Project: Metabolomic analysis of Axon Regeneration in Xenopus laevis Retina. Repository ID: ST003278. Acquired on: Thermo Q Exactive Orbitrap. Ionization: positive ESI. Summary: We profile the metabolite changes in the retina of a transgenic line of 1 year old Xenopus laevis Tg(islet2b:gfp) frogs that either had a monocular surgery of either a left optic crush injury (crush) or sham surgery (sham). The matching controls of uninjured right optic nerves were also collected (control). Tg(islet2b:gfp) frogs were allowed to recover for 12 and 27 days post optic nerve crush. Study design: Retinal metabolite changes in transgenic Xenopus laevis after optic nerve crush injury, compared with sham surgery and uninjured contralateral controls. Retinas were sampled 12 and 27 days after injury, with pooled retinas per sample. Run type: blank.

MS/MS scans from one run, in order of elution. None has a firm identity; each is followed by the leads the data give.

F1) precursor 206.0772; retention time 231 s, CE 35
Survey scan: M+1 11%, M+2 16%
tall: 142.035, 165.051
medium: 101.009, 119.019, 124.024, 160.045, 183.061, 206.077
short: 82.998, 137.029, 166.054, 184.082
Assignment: Probably not a sample metabolite as such: magnesium adduct ion, MgC8H12N3O2+. (p = 0.76)

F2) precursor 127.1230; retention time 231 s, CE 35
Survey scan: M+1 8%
tall: 84.081 [C5H10N+ (loss of C2H5N)], 127.123 [C7H15N2+ (precursor)]
medium: 86.097 [C5H12N+ (loss of C2H3N)]
short: 58.066 [C3H8N+ (loss of C4H7N)], 72.082, 83.061, 85.076 [C4H9N2+ (loss of C3H6)], 86.060, 109.076, 109.986, 110.072
Assignment: C7H15N2+; most likely C7H14N2 as [M+H]+. No structure assigned. (p = 0.70)

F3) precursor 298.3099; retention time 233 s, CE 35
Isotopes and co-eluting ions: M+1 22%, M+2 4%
tall: 298.310 [C19H40NO+ (precursor)]
medium: 60.082 [C3H10N+], 239.237 [C16H31O+ (loss of C3H9N)]
short: 50.928, 54.014, 57.071 [C4H9+], 58.066 [C3H8N+], 59.050 [C3H7O+], 61.934, 62.980, 67.055 [C5H7+], 69.051, 69.070 [C5H9+], 70.993, 71.050 [C4H7O+], 71.086 [C5H11+], 81.070 [C6H9+], 83.086 [C6H11+], 85.101 [C6H13+], 87.044, 95.086 [C7H11+], 97.101 [C7H13+], 109.101 [C8H13+ (loss of C11H27NO)], 110.151, 120.853, 120.924, 189.874, 202.111, 247.975
Assignment: C19H40NO+; most likely C19H40NO as [M]+. No structure assigned. (p = 0.75).
Structure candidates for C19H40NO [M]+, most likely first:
- CCCCCCCCCCCCC(=O)CCC[N+](C)(C)C (in silico): 0.15
- trimethyl(5-oxohexadecyl)azanium, CCCCCCCCCCCC(=O)CCCC[N+](C)(C)C: 0.05
- other: 0.80

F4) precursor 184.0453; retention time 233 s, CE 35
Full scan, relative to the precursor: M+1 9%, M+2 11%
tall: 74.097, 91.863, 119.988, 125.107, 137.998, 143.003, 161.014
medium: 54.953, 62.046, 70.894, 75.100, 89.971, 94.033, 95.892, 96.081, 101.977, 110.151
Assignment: Formula: undetermined. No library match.

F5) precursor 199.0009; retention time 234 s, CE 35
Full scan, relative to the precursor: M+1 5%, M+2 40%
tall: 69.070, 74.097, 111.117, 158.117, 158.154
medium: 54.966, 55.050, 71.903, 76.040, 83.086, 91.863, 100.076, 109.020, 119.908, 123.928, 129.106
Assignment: Small ions: 76.040 C2H6NO2+. Formula: undetermined. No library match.

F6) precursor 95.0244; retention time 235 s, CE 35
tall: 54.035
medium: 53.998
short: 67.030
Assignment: Tentative composition C4H3N2O+. May be an in-source fragment. Some main peaks are unassigned, so the spectrum may be mixed. The spectrum may be mixed.

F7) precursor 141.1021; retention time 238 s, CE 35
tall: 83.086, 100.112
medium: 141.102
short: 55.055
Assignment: Tentative composition C7H13N2O+. Some main peaks are unassigned, so the spectrum may be mixed. The spectrum may be mixed.

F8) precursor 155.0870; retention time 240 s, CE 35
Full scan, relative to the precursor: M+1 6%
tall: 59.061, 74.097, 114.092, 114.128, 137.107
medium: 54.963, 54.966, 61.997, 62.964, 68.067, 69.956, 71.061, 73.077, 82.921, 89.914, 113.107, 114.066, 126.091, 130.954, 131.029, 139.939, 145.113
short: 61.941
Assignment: Small ions: 74.097 C4H12N+. Formula: undetermined. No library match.

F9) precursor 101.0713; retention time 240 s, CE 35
tall: 60.045 [C2H6NO+ (loss of C2H3N)]
medium: 59.061 [C2H7N2+ (loss of C2H2O)], 60.082, 84.089
short: 55.055, 56.058, 57.071, 58.066, 61.029, 91.862, 101.071 [C4H9N2O+ (precursor)]
Assignment: Tentative composition C4H9N2O+. (p = 0.52) The spectrum may be mixed.

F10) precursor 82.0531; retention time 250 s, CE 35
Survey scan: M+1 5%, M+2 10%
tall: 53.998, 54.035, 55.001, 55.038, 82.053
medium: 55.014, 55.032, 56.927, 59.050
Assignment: Small ions: 54.035 C3H4N+. Formula: undetermined. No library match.

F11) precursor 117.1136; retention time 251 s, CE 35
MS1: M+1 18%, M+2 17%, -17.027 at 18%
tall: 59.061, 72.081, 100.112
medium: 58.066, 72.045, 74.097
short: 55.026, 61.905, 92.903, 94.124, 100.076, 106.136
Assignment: The ion at 59.061 would be the monomer if this is a proton-bound dimer. Small ions: 100.112 C6H14N+, 74.097 C4H12N+, 72.081 C4H10N+, 59.061 C2H7N2+, 58.066 C3H8N+. Formula: undetermined. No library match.

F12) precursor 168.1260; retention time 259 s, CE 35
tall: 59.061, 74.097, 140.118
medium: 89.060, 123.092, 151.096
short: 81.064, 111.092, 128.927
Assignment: Small ions: 140.118 C7H14N3+, 123.092 C7H11N2+, 74.097 C4H12N+, 59.061 C2H7N2+. Formula: undetermined. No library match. The spectrum may be mixed.

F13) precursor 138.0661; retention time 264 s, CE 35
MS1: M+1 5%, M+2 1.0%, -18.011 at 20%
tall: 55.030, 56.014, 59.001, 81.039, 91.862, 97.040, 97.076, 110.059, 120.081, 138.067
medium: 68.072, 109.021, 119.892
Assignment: Tentative composition C6H8N3O+. The call may need more than this one scan.

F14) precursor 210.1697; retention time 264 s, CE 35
tall: 106.087
medium: 70.066, 88.076, 118.086, 192.123
short: 57.034, 59.050 [C3H7O+ (loss of C6H17NO3)], 117.091, 144.102, 174.112
Assignment: Tentative composition C9H24NO4+. Likely class: Organooxygen compounds. (p = 0.89) The spectrum may be mixed.

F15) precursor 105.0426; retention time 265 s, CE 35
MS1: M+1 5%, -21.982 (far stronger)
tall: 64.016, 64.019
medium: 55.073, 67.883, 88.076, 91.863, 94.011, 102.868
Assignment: Formula: undetermined. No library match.

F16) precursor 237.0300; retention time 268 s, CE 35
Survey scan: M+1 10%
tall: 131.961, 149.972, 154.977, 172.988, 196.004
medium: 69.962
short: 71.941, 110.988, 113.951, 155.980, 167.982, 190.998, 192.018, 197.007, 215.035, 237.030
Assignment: Likely inorganic or metal-containing ion. (p = 0.80)
